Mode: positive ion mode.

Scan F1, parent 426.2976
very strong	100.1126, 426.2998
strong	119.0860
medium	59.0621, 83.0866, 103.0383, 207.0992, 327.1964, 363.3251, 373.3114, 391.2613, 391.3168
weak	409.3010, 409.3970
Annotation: Best ion formula, uncertain: C27H40NO3+. tR 1.6 min.
Fragment ions: 83.0866 = C6H11+; 100.1126 = C6H14N+; 103.0383 = C4H7O3+; 119.0860 = C9H11+; 327.1964 = C21H27O3+ (C6H13N lost); 426.2998 = C27H40NO3+ precursor

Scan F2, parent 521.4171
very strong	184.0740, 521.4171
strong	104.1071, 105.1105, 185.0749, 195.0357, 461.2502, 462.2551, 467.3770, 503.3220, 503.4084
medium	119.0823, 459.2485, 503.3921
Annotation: Precursor loses H2O to 503.4084. Fragments with one fitting formula: 104.1071 C5H14NO+. Often a marker: 104.1071 (choline); isomers are possible. tR 1.7 min.

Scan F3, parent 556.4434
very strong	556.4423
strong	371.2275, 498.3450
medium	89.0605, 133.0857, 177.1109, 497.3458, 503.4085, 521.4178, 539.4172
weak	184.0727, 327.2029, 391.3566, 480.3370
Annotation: Tentatively Octaethylene glycol monododecyl ether, CCCCCCCCCCCCOCCOCCOCCOCCOCCOCCOCCOCCO or a related isomer (C28H58O9, [M+NH4]+). Likely class: Organooxygen compounds. tR 1.7 min.
Fragment ions: 89.0605 = C4H9O2+; 133.0857 = C6H13O3+; 327.2029 = C14H31O8+; 371.2275 = C16H35O9+ (C12H27N lost); 391.3566 = C26H47O2+ (C2H15NO7 lost); 539.4172 = C28H59O9+ (NH3 lost); 556.4423 = C28H62NO9+ precursor
Chance of each structure for C28H58O9 [M+NH4]+: Octaethylene glycol monododecyl ether, CCCCCCCCCCCCOCCOCCOCCOCCOCCOCCOCCOCCO, p=0.60; CCCCCCCCCCC(C)OCCOCCOCCOCCOCCOCCOCCOCCO (in silico), p=0.03; none of these, p=0.37

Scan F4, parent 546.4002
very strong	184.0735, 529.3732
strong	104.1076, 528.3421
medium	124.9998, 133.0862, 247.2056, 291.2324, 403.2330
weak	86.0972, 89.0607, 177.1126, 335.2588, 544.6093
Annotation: Precursor loses NH3 to 529.3732. Fragments with one fitting formula: 104.1076 C5H14NO+. Often a marker: 104.1076 (choline); isomers are possible. tR 1.6 min.

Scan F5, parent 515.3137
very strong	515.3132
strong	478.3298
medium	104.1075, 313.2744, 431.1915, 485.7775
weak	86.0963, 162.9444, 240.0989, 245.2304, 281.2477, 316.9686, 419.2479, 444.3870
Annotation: Fragments with one fitting formula: 104.1075 C5H14NO+, 86.0963 C5H12N+. Often a marker: 104.1075 (choline); isomers are possible. tR 1.8 min.

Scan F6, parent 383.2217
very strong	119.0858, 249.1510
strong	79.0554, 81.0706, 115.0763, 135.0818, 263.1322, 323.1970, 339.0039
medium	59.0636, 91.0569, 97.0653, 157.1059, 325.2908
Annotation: Fragments with one fitting formula: 135.0818 C9H11O+, 119.0858 C9H11+, 115.0763 C6H11O2+, 97.0653 C6H9O+, 81.0706 C6H9+, 79.0554 C6H7+. tR 1.6 min.

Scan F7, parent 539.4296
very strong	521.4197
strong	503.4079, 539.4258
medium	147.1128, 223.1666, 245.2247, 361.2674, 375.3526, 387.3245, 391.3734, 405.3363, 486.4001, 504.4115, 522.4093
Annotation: Best ion formula, uncertain: C32H59O6+. A better scan would help confirm this. tR 1.6 min.
Fragment ions: 405.3363 = C26H45O3+ (C6H14O3 lost); 503.4079 = C32H55O4+ (2 H2O lost); 521.4197 = C32H57O5+ (H2O lost); 539.4258 = C32H59O6+ precursor

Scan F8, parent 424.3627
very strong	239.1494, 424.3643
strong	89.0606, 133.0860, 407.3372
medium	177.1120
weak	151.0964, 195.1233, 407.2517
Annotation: Likely Laureth-5, CCCCCCCCCCCCOCCOCCOCCOCCOCCO or a close isomer (C22H46O6, [M+NH4]+). Likely class: Organooxygen compounds. tR 1.8 min.
Fragment ions: 239.1494 = C10H23O6+ (C12H27N lost); 407.3372 = C22H47O6+ (NH3 lost); 424.3643 = C22H50NO6+ precursor
Chance of each structure for C22H46O6 [M+NH4]+: Laureth-5, CCCCCCCCCCCCOCCOCCOCCOCCOCCO, p=0.78; CCCCCCCCCCC(C)OCCOCCOCCOCCOCCO, p=0.04; none of these, p=0.18

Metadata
Organism or sample type: Homo sapiens
Sample: method: positive mode QTOF; material: fasted plasma; clinical group: bipolar disorder (type I)
Title: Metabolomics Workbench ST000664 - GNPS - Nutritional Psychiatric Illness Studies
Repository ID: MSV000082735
